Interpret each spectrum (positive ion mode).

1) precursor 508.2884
86.0973 | 19 C5H12N+; 110.0712 | 100 C5H8N3+; 178.1355 | 11 C12H18O+•; 208.0732 | 12; 223.1551 | 42; 225.0980 | 88 C9H13N4O3+; 251.1501 | 55; 336.1715 | 24 C20H22N3O2+ loss of C3H16N4O4; 338.1862 | 22 C20H24N3O2+ loss of C3H14N4O4; 395.2108 | 31
Identity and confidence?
C23H38N7O6+; most likely C23H37N7O6 as [M+H]+. No structure assigned. This scan alone may not settle the call. tR 104 s.

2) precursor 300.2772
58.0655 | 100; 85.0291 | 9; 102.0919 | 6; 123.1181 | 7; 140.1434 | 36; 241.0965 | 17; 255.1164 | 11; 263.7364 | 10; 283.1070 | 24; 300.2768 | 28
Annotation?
Small ions: 85.0291 C4H5O2+, 58.0655 C3H8N+. tR 182 s.

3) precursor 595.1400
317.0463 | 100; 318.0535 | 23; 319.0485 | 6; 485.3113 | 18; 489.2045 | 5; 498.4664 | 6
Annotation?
Candidate ion formulas, none certain: C25H27N2O15+, score 0.09. tR 113 s.

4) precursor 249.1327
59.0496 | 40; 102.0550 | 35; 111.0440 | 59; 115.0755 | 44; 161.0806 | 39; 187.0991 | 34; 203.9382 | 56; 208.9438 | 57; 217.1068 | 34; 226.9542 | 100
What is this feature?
Ion formula probably C11H21O6+. This ion alone may not settle the call. Much of the strong signal is not assigned to this ion. tR 146 s.

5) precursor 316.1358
143.0316 | 50 C4H8NaO4+ loss of C8H15NO3; 154.0840 | 17 C6H13NNaO2+ loss of C6H10O5; 182.0424 | 100 C6H9NNaO4+ loss of C6H14O3; 183.0460 | 31; 196.0946 | 59 C8H15NNaO3+ loss of C4H8O4; 201.0636 | 13; 236.1255 | 18 C11H19NNaO3+ loss of CH4O4; 239.0635 | 13; 257.0738 | 50; 258.0769 | 23
Which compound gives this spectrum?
[M+Na]+ of C12H23NO7; a weak lead is CC(C)CC(NC(C=O)C(O)C(O)C(O)CO)C(=O)O or something close to it. tR 22 s.
Ranked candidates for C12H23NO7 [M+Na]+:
- 33% CC(C)CC(NC(C=O)C(O)C(O)C(O)CO)C(=O)O
- 7% CCC(C)C(NC(C=O)C(O)C(O)C(O)CO)C(=O)O (in silico)
- 60% something else

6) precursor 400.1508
57.0706 | 13 C4H9+; 71.0862 | 14 C5H11+; 86.0972 | 9 C5H12N+; 101.0604 | 9 C5H9O2+; 129.0554 | 20 C6H9O3+; 174.0553 | 100 C10H8NO2+; 175.0603 | 13; 192.0656 | 85 C10H10NO3+; 252.1358 | 11; 366.1321 | 8
Best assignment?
Ion formula probably C20H22N3O6+. tR 108 s.

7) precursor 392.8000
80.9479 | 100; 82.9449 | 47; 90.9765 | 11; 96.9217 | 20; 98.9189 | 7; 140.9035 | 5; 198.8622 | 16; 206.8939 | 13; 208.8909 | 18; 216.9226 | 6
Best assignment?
Reads as inorganic or metal-containing ion. tR 16 s.

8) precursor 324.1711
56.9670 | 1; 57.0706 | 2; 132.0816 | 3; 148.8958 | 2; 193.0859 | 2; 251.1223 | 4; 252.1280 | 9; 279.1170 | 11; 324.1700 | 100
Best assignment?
Ion formula probably C19H22N3O2+. This scan alone may not settle the call. tR 165 s.

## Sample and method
Source: Homo sapiens
MS platform: Q Exactive
Study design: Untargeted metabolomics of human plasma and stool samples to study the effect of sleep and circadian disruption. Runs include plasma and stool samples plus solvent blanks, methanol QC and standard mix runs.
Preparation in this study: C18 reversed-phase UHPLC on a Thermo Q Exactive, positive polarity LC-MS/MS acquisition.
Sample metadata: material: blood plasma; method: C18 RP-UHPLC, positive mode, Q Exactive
Project: ONR HumanStudy
